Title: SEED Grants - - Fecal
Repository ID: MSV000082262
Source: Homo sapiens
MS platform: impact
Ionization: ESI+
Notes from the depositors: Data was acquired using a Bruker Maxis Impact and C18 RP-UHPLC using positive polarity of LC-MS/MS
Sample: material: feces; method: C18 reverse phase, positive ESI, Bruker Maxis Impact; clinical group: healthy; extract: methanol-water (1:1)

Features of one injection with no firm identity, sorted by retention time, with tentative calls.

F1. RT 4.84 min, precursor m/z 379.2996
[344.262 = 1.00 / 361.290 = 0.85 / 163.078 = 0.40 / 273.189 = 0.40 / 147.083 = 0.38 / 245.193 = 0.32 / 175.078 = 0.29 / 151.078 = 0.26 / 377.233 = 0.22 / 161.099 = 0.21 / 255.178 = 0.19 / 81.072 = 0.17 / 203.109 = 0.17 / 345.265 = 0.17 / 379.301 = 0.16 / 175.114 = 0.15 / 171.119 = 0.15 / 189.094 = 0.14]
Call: Tentative composition C22H39N2O3+.

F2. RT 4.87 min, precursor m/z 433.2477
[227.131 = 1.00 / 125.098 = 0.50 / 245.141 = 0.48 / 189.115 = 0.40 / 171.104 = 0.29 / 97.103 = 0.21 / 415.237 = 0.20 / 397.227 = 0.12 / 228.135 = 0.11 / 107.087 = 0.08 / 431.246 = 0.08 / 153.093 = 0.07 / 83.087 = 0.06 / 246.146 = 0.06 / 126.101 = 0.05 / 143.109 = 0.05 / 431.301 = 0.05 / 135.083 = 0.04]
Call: Likely magnesium adduct ion: MgC18H39N3O5S+. (p = 0.54)

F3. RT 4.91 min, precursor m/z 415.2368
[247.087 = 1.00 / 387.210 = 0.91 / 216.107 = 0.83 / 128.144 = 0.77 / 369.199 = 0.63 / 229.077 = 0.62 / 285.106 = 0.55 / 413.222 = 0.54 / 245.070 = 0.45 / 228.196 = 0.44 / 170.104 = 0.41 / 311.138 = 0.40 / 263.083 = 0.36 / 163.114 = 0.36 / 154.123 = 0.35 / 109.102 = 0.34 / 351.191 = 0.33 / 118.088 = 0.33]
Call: By mass alone: 128.144 C8H18N+, 118.088 C5H12NO2+. Formula: undetermined. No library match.

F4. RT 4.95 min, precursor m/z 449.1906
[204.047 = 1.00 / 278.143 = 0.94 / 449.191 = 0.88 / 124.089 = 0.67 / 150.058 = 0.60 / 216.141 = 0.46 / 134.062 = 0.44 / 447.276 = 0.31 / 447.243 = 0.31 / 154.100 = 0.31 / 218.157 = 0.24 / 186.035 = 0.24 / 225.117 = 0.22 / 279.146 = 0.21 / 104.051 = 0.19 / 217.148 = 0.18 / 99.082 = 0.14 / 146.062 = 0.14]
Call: By mass alone: 99.082 C6H11O+. Formula: undetermined. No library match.

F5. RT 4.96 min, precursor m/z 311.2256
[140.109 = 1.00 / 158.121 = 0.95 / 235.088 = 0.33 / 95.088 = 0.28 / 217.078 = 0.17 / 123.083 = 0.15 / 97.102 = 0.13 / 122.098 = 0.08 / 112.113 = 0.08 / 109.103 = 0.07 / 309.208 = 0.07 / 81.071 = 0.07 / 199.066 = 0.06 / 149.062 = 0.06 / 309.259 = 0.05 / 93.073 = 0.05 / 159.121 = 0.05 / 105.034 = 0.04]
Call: Tentative composition C18H31O4+. A better scan would help confirm this. Much of the strong signal is not assigned to this ion.

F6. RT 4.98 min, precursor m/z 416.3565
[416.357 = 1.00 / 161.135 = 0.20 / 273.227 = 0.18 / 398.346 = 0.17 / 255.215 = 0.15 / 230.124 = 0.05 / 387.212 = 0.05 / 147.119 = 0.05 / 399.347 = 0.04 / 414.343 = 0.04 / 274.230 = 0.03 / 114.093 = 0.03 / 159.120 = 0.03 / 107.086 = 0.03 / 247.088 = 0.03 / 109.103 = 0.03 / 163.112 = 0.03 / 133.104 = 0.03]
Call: Tentative composition C27H46NO2+. A better scan would help confirm this.

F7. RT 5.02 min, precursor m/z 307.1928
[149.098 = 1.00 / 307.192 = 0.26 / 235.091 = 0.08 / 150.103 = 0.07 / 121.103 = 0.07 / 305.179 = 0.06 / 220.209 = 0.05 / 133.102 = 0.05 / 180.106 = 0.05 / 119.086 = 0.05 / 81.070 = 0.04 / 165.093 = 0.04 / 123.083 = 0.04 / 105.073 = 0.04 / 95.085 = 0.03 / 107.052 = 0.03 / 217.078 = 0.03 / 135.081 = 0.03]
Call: Tentative composition C18H27O4+. This spectrum alone may not be enough to confirm it. (p = 0.53).
Peak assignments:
307.192: precursor
165.093: C10H13O2+ loss of C8H14O2
149.098: C10H13O+ loss of C8H14O3
133.102: C10H13+ loss of C8H14O4
121.103: C9H13+ loss of C9H14O4
119.086: C9H11+ loss of C9H16O4
81.070: C6H9+

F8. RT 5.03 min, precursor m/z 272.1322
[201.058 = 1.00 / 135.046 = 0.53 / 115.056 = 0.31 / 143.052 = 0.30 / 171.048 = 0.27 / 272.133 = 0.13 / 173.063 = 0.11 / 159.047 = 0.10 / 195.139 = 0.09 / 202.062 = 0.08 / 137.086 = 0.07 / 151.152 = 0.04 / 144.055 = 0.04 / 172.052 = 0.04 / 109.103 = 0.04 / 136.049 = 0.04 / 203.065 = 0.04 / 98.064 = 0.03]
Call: Candidate ion formulas, none certain: C13H22NO3S+, score 0.60. Top candidate: [M+H]+ of C13H21NO3S. Under C13H22NO3S+: fragments: 201.058 C9H13O3S+, 195.139 C12H19O2+, 173.063 C8H13O2S+, 171.048 C8H11O2S+, 159.047 C7H11O2S+, 143.052 C7H11OS+, 135.046 C5H11O2S+. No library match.
